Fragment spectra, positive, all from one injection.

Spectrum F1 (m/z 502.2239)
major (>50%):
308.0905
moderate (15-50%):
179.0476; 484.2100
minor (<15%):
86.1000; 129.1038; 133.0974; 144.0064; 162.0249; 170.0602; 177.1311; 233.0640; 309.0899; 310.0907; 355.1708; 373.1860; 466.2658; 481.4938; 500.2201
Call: By mass alone: 133.0974 C5H13N2O2+. Retention time: 5.0 min.

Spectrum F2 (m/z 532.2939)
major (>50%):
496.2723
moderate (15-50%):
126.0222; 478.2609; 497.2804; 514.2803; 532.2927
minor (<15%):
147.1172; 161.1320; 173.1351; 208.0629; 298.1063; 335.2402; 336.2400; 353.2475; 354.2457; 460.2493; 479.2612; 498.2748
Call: Ion C26H46NO8S+, likely [M+H]+ of C26H45NO8S; structure open. Class: Steroids and steroid derivatives. Retention time: 5.0 min.
Fragment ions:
532.2927 = C26H46NO8S+ (precursor)
497.2804 = C26H43NO6S+•
496.2723 = C26H42NO6S+
478.2609 = C26H40NO5S+
353.2475 = C24H33O2+
335.2402 = C21H35OS+
161.1320 = C12H17+
147.1172 = C11H15+
126.0222 = C2H8NO3S+

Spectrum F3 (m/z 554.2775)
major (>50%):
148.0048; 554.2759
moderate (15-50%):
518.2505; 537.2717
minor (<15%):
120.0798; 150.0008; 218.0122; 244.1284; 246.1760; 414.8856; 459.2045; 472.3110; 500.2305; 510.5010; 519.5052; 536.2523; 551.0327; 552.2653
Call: Ion formula probably C26H45NNaO8S+. Retention time: 5.0 min.

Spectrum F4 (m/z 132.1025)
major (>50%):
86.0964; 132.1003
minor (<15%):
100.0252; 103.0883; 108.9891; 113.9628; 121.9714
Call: Neutral losses: CH2O2 to 86.0964. By mass alone: 86.0964 C5H12N+. Often a marker: 86.0964 (leucine or isoleucine immonium); isomers are possible. Candidate ion formulas, none certain: C6H14NO2+ 0.20. Retention time: 5.0 min.

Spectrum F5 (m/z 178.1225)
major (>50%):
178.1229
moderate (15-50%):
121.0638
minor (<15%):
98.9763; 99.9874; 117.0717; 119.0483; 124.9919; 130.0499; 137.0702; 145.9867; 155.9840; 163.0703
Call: Ion formula probably C11H16NO+. This scan alone may not settle the call. Retention time: 5.1 min.

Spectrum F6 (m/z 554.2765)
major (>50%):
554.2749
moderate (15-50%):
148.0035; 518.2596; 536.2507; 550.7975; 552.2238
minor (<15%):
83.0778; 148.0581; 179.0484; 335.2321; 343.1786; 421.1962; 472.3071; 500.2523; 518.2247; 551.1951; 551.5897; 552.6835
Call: Ion formula probably C26H45NNaO8S+. Retention time: 5.1 min.

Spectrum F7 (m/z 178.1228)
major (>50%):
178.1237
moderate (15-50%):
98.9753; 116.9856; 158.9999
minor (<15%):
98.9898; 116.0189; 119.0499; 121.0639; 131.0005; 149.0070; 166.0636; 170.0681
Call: Ion formula probably C11H16NO+. This scan alone may not settle the call. Retention time: 5.1 min.

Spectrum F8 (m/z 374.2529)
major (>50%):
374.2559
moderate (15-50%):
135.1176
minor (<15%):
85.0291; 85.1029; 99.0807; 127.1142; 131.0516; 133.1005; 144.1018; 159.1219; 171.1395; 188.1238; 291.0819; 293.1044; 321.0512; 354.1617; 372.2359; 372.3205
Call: By mass alone: 144.1018 C7H14NO2+, 135.1176 C10H15+, 133.1005 C10H13+, 99.0807 C6H11O+, 85.0291 C4H5O2+. Retention time: 5.1 min.

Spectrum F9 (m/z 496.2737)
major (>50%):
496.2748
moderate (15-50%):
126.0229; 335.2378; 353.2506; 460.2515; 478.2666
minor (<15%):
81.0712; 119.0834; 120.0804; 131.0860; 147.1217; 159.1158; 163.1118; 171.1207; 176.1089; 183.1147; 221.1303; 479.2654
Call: Ion formula C26H42NO6S+; adduct and structure open. Retention time: 5.1 min.

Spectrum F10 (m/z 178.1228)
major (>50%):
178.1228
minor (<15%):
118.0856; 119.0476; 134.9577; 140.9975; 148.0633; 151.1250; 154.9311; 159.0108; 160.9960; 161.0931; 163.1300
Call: Ion formula probably C11H16NO+. This scan alone may not settle the call. Retention time: 5.1 min.

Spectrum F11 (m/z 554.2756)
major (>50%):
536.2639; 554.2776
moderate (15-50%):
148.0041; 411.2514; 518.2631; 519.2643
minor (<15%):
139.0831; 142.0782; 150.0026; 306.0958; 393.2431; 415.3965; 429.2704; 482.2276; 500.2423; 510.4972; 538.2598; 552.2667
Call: Ion formula probably C26H45NNaO8S+. Class: Steroids and steroid derivatives. Retention time: 5.1 min.
Fragment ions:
554.2776 = C26H45NNaO8S+ (precursor)
538.2598 = C26H43NaO8S+•
536.2639 = C26H43NNaO7S+
393.2431 = C21H38NaO3S+
306.0958 = C13H17NNaO6+
150.0026 = C3H4NO6+
148.0041 = C2H7NNaO3S+

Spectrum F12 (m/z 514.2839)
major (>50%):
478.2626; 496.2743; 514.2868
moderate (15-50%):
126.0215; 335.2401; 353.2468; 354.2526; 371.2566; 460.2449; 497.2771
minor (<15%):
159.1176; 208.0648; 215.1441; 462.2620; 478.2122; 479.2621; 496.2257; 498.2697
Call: Neutral losses: H2O to 496.2743, 2 H2O to 478.2626. By mass alone: 159.1176 C12H15+. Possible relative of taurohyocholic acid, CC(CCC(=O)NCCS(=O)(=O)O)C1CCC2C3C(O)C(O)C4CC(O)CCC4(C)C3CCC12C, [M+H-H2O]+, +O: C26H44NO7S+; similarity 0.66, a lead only. Retention time: 5.2 min.

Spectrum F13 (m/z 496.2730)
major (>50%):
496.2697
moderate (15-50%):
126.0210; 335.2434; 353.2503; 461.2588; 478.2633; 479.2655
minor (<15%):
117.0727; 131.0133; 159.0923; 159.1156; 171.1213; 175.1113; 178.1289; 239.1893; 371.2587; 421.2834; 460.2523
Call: Neutral losses: H2O to 478.2633, 2 H2O to 460.2523. By mass alone: 159.0923 C10H11N2+. Often a marker: 159.0923 (tryptophan immonium); isomers are possible. Retention time: 5.2 min.

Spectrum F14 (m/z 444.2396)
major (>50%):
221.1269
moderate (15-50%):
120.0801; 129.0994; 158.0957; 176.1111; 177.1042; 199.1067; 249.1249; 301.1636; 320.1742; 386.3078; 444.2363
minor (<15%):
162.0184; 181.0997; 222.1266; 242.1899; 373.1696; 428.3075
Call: By mass alone: 158.0957 C11H12N+, 120.0801 C8H10N+. Often a marker: 120.0801 (phenylalanine immonium); isomers are possible. Retention time: 5.2 min.

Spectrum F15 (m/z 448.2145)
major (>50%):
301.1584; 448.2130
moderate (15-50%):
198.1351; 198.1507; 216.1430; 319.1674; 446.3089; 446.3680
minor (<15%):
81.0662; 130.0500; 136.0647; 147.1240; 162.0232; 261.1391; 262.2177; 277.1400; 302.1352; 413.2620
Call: By mass alone: 147.1240 C5H15N4O+, 130.0500 C5H8NO3+. Retention time: 5.2 min.

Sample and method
Organism: Mus musculus
Instrument: Bruker impact HD (Q-TOF)
Study design: Maternal and fetal metabolites of pregnant mice at embryonic day 16.5 were profiled by LC-MS.
Sample metadata: time: embryonic day 16.5
Dataset: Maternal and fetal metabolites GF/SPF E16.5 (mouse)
